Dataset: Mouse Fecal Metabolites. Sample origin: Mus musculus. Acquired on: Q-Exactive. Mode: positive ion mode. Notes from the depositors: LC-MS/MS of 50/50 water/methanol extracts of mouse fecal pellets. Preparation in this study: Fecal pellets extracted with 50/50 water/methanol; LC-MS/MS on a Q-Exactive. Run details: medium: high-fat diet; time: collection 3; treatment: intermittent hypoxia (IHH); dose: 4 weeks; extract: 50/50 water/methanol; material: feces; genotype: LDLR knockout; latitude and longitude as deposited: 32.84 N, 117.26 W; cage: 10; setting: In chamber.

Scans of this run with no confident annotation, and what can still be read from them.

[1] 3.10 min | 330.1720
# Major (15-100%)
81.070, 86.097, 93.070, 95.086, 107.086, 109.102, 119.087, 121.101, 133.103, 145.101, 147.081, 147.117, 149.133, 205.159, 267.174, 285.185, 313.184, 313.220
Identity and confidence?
Best ion formula, uncertain: C16H28NO4S+. A better scan would help confirm this.
Assigned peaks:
  m/z 81.070 C6H9+
  m/z 86.097 C5H12N+
  m/z 93.070 C7H9+
  m/z 95.086 C7H11+
  m/z 107.086 C8H11+
  m/z 121.101 C9H13+
  m/z 145.101 C11H13+ (C5H15NO4S lost)
  m/z 147.081 C10H11O+ (C6H17NO3S lost)
  m/z 147.117 C11H15+ (C5H13NO4S lost)
  m/z 149.133 C11H17+ (C5H11NO4S lost)
  m/z 205.159 C14H21O+ (C2H7NO3S lost)

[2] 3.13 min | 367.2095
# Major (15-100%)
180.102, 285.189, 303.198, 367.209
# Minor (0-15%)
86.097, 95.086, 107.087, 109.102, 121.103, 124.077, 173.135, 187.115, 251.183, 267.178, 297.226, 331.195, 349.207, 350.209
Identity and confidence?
Small ions: 95.086 C7H11+, 86.097 C5H12N+.

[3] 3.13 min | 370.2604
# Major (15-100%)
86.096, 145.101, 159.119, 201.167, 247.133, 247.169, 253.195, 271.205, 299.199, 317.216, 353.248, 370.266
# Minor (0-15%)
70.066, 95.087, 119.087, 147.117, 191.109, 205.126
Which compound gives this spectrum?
Best ion formula, uncertain: C20H36NO5+. A better scan would help confirm this. Some main peaks are unassigned, so the spectrum may be mixed.

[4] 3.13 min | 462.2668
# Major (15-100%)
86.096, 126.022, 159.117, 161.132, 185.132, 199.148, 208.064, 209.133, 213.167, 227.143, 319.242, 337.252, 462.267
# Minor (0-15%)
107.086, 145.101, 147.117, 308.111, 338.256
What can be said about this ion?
Best ion formula, uncertain: C26H40NO4S+.
Assigned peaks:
  m/z 86.096 C5H12N+
  m/z 107.086 C8H11+
  m/z 126.022 C2H8NO3S+
  m/z 145.101 C11H13+
  m/z 147.117 C11H15+
  m/z 159.117 C12H15+
  m/z 161.132 C12H17+
  m/z 185.132 C14H17+
  m/z 199.148 C15H19+
  m/z 208.064 C7H14NO4S+
  m/z 209.133 C16H17+
  m/z 213.167 C13H25S+
  m/z 227.143 C16H19O+
  m/z 319.242 C24H31+ (C2H9NO4S lost)
  m/z 337.252 C24H33O+ (C2H7NO3S lost)
  m/z 462.267 precursor

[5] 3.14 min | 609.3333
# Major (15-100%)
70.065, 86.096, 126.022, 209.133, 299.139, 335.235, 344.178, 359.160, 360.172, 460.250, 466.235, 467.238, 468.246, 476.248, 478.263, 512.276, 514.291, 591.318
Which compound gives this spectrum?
Small ions: 86.096 C5H12N+, 70.065 C4H8N+.

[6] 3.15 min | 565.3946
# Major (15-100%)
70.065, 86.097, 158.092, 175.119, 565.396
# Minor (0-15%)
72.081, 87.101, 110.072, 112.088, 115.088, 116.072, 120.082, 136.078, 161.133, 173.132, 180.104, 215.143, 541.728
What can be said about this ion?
[M+H]+ of C30H52N4O6; a weak lead is Arg-CA, CC(CCC(=O)NC(CCCNC(=N)N)C(=O)O)C1CCC2C3C(O)CC4CC(O)CCC4(C)C3CC(O)C12C or something close to it. Class: Steroids and steroid derivatives.
Assigned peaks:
  m/z 70.065 C4H8N+
  m/z 72.081 C4H10N+
  m/z 86.097 C5H12N+
  m/z 158.092 C6H12N3O2+
  m/z 161.133 C12H17+
  m/z 173.132 C13H17+
  m/z 175.119 C6H15N4O2+
  m/z 215.143 C15H19O+
  m/z 565.396 precursor

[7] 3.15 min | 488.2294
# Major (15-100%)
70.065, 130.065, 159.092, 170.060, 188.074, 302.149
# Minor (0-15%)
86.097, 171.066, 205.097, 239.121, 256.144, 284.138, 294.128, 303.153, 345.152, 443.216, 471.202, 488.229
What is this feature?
Likely NC(Cc1c[nH]c2ccccc12)C(=O)N1CCCC1C(=O)NC(Cc1c[nH]c2ccccc12)C(=O)O or a close isomer (C27H29N5O4, [M+H]+).
Possible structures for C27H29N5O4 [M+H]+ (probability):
  NC(Cc1c[nH]c2ccccc12)C(=O)N1CCCC1C(=O)NC(Cc1c[nH]c2ccccc12)C(=O)O 73%
  not listed 27%
Assigned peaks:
  m/z 70.065 C4H8N+
  m/z 86.097 C5H12N+
  m/z 130.065 C9H8N+
  m/z 159.092 C10H11N2+
  m/z 170.060 C11H8NO+
  m/z 205.097 C11H13N2O2+
  m/z 256.144 C15H18N3O+
  m/z 284.138 C16H18N3O2+
  m/z 294.128 C22H16N+ (C5H14N4O4 lost)
  m/z 302.149 C16H20N3O3+ (C11H10N2O lost)
  m/z 471.202 C27H27N4O4+ (NH3 lost)
  m/z 488.229 precursor

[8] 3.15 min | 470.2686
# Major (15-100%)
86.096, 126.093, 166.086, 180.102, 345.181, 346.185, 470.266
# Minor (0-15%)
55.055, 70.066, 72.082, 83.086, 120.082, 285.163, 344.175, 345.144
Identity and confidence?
Small ions: 86.096 C5H12N+, 83.086 C6H11+, 72.082 C4H10N+, 70.066 C4H8N+, 55.055 C4H7+.

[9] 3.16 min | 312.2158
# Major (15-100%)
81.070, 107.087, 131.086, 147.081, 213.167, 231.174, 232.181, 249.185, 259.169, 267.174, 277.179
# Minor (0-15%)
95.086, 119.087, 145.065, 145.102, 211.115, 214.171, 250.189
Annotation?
C17H30NO4+; most likely C17H26O4 as [M+NH4]+. No structure assigned.
Assigned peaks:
  m/z 81.070 C6H9+
  m/z 95.086 C7H11+
  m/z 131.086 C10H11+ (C7H19NO4 lost)
  m/z 145.065 C10H9O+ (C7H21NO3 lost)
  m/z 145.102 C11H13+ (C6H17NO4 lost)
  m/z 147.081 C10H11O+ (C7H19NO3 lost)
  m/z 231.174 C16H23O+ (CH7NO3 lost)
  m/z 232.181 C16H24O+•
  m/z 249.185 C16H25O2+ (CH5NO2 lost)
  m/z 259.169 C17H23O2+ (2 H2O + NH3 lost)
  m/z 277.179 C17H25O3+ (H2O + NH3 lost)

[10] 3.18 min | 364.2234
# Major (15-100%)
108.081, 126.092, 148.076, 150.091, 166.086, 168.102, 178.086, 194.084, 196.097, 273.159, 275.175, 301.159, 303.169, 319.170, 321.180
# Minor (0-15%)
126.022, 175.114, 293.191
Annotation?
Best ion formula, uncertain: C19H30N3O4+. A better scan would help confirm this.
Assigned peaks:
  m/z 108.081 C7H10N+
  m/z 126.092 C7H12NO+
  m/z 148.076 C9H10NO+
  m/z 150.091 C9H12NO+
  m/z 166.086 C9H12NO2+ (C10H18N2O2 lost)
  m/z 168.102 C9H14NO2+ (C10H16N2O2 lost)
  m/z 178.086 C10H12NO2+ (C9H18N2O2 lost)
  m/z 194.084 C13H10N2+•
  m/z 196.097 C10H14NO3+ (C9H16N2O lost)
  m/z 273.159 C16H21N2O2+ (C3H9NO2 lost)
  m/z 275.175 C16H23N2O2+ (C3H7NO2 lost)
  m/z 303.169 C17H23N2O3+ (C2H7NO lost)
  m/z 321.180 C17H25N2O4+ (C2H5N lost)

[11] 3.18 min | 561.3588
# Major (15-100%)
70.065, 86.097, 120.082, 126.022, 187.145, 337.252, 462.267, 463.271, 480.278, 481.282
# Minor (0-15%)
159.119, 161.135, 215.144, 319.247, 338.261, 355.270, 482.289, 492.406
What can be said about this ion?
Best ion formula, uncertain: C28H53N2O7S+. Class: Steroids and steroid derivatives.
Possible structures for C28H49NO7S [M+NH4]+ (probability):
  CCC1C(O)C2C3CCC(C(C)CCC(=O)NCCS(=O)(=O)O)C3(C)CC(O)C2C2(C)CCC(O)CC12 10%
  COC1(OC)CCC2(C)C(CC(O)C3C2CCC2(C)C(C(C)CCC(=O)NCCS(=O)(=O)O)CCC32)C1 (in silico) 6%
  not listed 84%
Assigned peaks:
  m/z 70.065 C4H8N+
  m/z 86.097 C5H12N+
  m/z 126.022 C2H8NO3S+
  m/z 159.119 C9H19S+
  m/z 187.145 C9H19N2O2+
  m/z 215.144 C15H19O+
  m/z 337.252 C16H37N2O3S+
  m/z 462.267 C26H40NO4S+ (C2H13NO3 lost)
  m/z 463.271 C23H43O7S+ (C5H10N2 lost)
  m/z 480.278 C26H42NO5S+ (C2H11NO2 lost)

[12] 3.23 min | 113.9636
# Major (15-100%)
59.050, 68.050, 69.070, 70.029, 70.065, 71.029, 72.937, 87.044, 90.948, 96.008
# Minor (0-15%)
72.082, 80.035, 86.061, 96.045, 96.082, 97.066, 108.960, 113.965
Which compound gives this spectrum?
Likely iron adduct ion: FeC2H4NO+.

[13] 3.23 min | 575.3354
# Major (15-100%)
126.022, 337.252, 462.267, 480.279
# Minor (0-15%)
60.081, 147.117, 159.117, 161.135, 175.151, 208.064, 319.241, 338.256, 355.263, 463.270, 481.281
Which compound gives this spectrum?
Best ion formula, uncertain: C34H48NaO6+. Another ion of the same compound would help confirm this. Some main peaks are unassigned, so the spectrum may be mixed.

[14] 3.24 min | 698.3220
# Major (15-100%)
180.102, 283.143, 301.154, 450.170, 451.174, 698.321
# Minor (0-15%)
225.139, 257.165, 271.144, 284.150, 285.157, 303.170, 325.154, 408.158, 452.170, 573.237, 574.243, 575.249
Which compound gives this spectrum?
C35H48N5O8S+; most likely C35H47N5O8S as [M+H]+. No structure assigned. Class: Tetrapyrroles and derivatives.
Assigned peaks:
  m/z 180.102 C10H14NO2+
  m/z 257.165 C16H21N2O+
  m/z 303.170 C17H23N2O3+
  m/z 450.170 C21H28N3O6S+
  m/z 452.170 C25H26NO7+
  m/z 573.237 C28H37N4O7S+ (C7H11NO lost)
  m/z 698.321 precursor

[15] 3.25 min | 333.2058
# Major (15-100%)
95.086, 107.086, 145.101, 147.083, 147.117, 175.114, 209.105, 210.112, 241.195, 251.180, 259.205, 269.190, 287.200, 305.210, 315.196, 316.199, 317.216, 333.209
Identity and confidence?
Ion formula C20H29O4+; adduct and structure open.
Possible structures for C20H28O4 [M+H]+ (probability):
  CC(C)(O)c1ccc2c(c1)C(O)CC1C(C)(C(=O)O)CCCC21C 10%
  not listed 90%
Assigned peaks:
  m/z 95.086 C7H11+
  m/z 107.086 C8H11+
  m/z 145.101 C11H13+ (C9H16O4 lost)
  m/z 147.117 C11H15+ (C9H14O4 lost)
  m/z 241.195 C18H25+ (C2H4O4 lost)
  m/z 251.180 C19H23+ (CH6O4 lost)
  m/z 259.205 C18H27O+ (C2H2O3 lost)
  m/z 269.190 C19H25O+ (CH2O2 + H2O lost)
  m/z 287.200 C19H27O2+ (CH2O2 lost)
  m/z 305.210 C19H29O3+ (CO lost)
  m/z 315.196 C20H27O3+ (H2O lost)
  m/z 333.209 precursor

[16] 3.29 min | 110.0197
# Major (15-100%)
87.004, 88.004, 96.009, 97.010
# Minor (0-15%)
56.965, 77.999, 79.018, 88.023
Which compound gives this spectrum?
Likely magnesium adduct ion: MgC2H4N3O+.

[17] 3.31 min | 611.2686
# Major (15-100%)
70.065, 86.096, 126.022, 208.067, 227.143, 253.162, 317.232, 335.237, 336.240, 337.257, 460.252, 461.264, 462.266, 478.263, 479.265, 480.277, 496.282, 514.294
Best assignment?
C26H47N2O10S2+; most likely C26H43NO10S2 as [M+NH4]+. No structure assigned.
Assigned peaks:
  m/z 70.065 C4H8N+
  m/z 86.096 C5H12N+
  m/z 126.022 C2H8NO3S+
  m/z 208.067 C10H12N2OS+•
  m/z 227.143 C16H19O+
  m/z 253.162 C15H25OS+
  m/z 460.252 C22H38NO9+ (C4H9NOS2 lost)
  m/z 461.264 C25H37N2O6+ (CH10O4S2 lost)

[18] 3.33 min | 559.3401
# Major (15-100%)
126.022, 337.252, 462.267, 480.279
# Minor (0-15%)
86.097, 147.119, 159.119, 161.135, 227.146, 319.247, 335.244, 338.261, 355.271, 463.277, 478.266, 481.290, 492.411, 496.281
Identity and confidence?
Best ion formula, uncertain: C28H51N2O7S+.
Possible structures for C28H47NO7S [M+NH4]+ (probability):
  CC(CCC(=O)NCCS(=O)(=O)O)C1CCC2C3C(=O)CC4CC(OCCO)CCC4(C)C3CCC12C (in silico) 11%
  not listed 89%
Assigned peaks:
  m/z 86.097 C5H12N+
  m/z 126.022 C2H8NO3S+
  m/z 147.119 C8H19S+
  m/z 227.146 C13H23OS+
  m/z 335.244 C17H35O6+
  m/z 337.252 C16H37N2O3S+
  m/z 462.267 C26H40NO4S+ (C2H11NO3 lost)
  m/z 463.277 C25H39N2O6+ (C3H12OS lost)
  m/z 480.279 C26H42NO5S+ (C2H9NO2 lost)
  m/z 481.290 C25H41N2O7+ (C3H10S lost)

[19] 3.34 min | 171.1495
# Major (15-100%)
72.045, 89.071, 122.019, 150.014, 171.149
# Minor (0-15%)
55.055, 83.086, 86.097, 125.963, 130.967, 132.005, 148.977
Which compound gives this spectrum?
Tentatively 3-Cyclohexyl-1,1-dimethylurea, CN(C)C(=O)NC1CCCCC1 (C9H18N2O, [M+H]+). Class: Organic carbonic acids and derivatives.
Possible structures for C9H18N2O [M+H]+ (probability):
  3-Cyclohexyl-1,1-dimethylurea, CN(C)C(=O)NC1CCCCC1 63%
  not listed 37%
Assigned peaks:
  m/z 55.055 C4H7+ (C5H12N2O lost)
  m/z 72.045 C3H6NO+ (C6H13N lost)
  m/z 83.086 C6H11+ (C3H8N2O lost)
  m/z 86.097 C5H12N+ (C4H7NO lost)
  m/z 89.071 C3H9N2O+ (C6H10 lost)
  m/z 171.149 precursor

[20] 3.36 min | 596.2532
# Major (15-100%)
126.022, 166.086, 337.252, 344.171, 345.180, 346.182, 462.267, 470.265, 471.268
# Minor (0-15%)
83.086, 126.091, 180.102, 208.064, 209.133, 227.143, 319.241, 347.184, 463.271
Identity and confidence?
[M+H]+ of C26H45NO10S2; a weak lead is 3-Sulfocholyltaurine, CC(CCC(=O)NCCS(=O)(=O)O)C1CCC2C3C(O)CC4CC(OS(=O)(=O)O)CCC4(C)C3CC(O)C12C or something close to it. Class: Steroids and steroid derivatives.
Possible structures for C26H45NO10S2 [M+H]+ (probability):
  3-Sulfocholyltaurine, CC(CCC(=O)NCCS(=O)(=O)O)C1CCC2C3C(O)CC4CC(OS(=O)(=O)O)CCC4(C)C3CC(O)C12C 14%
  CC(CCC(=O)NCCS(=O)(=O)O)C1CCC2C3C(OS(=O)(=O)O)CC4CC(O)CCC4(C)C3CC(O)C12C 6%
  CC(CCC(=O)NCCS(=O)(=O)O)C1CCC2C3C(OS(=O)(=O)O)C(O)C4CC(O)CCC4(C)C3CCC12C 3%
  not listed 77%
Assigned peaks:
  m/z 83.086 C6H11+
  m/z 126.022 C2H8NO3S+
  m/z 126.091 C7H12NO+
  m/z 166.086 C9H12NO2+
  m/z 180.102 C10H14NO2+
  m/z 208.064 C7H14NO4S+
  m/z 209.133 C16H17+
  m/z 227.143 C16H19O+
  m/z 319.241 C24H31+
  m/z 337.252 C24H33O+
  m/z 462.267 C22H40NO9+ (C4H6OS2 lost)

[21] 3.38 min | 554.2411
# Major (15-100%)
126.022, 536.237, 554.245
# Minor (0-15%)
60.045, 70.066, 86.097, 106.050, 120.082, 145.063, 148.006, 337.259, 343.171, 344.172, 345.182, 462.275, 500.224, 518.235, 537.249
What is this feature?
Small ions: 106.050 C3H8NO3+, 86.097 C5H12N+, 70.066 C4H8N+, 60.045 C2H6NO+.

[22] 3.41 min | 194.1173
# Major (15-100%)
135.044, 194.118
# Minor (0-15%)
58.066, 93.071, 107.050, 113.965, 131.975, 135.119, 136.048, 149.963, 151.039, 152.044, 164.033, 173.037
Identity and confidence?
C11H16NO2+; most likely C11H15NO2 as [M+H]+. No structure assigned.
Assigned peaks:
  m/z 58.066 C3H8N+ (C8H8O2 lost)
  m/z 93.071 C7H9+ (C4H7NO2 lost)
  m/z 135.044 C8H7O2+ (C3H9N lost)
  m/z 194.118 precursor

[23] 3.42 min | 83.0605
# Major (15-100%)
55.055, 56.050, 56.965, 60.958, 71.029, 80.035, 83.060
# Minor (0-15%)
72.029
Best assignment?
Ion formula C4H7N2+; adduct and structure open. A better scan would help confirm this. Some main peaks are unassigned, so the spectrum may be mixed.

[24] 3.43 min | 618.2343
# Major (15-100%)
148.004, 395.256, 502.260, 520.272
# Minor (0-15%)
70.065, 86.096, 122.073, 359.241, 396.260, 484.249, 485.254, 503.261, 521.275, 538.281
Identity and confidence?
[M+Na]+ of C26H45NO10S2; a weak lead is 3-Sulfocholyltaurine, CC(CCC(=O)NCCS(=O)(=O)O)C1CCC2C3C(O)CC4CC(OS(=O)(=O)O)CCC4(C)C3CC(O)C12C or something close to it. Class: Steroids and steroid derivatives.
Possible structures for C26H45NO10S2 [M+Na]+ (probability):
  3-Sulfocholyltaurine, CC(CCC(=O)NCCS(=O)(=O)O)C1CCC2C3C(O)CC4CC(OS(=O)(=O)O)CCC4(C)C3CC(O)C12C 14%
  CC(CCC(=O)NCCS(=O)(=O)O)C1CCC2C3C(OS(=O)(=O)O)CC4CC(O)CCC4(C)C3CC(O)C12C 9%
  CC(CCC(=O)NCCS(=O)(=O)O)C1CCC2C3C(OS(=O)(=O)O)C(O)C4CC(O)CCC4(C)C3CCC12C 7%
  not listed 70%
Assigned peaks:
  m/z 70.065 C4H8N+
  m/z 86.096 C5H12N+
  m/z 520.272 C26H43NNaO6S+ (H2O4S lost)
  m/z 538.281 C26H45NNaO7S+ (SO3 lost)

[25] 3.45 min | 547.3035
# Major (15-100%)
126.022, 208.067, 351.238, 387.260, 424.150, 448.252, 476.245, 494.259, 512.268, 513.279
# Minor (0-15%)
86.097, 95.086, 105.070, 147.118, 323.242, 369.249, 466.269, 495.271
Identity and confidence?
Best ion formula, uncertain: C26H47N2O8S+.
Assigned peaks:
  m/z 86.097 C5H12N+
  m/z 95.086 C7H11+
  m/z 105.070 C8H9+
  m/z 126.022 C2H8NO3S+
  m/z 208.067 C10H12N2OS+•
  m/z 351.238 C17H35O7+ (C9H12N2OS lost)
  m/z 369.249 C17H37O8+ (C9H10N2S lost)
  m/z 448.252 C25H38NO4S+ (CH9NO4 lost)
  m/z 476.245 C26H38NO5S+ (H9NO3 lost)
  m/z 494.259 C26H40NO6S+ (2 H2O + NH3 lost)
  m/z 495.271 C22H43N2O8S+ (C4H4 lost)
  m/z 512.268 C26H42NO7S+ (H2O + NH3 lost)
  m/z 513.279 C26H43NO7S+•
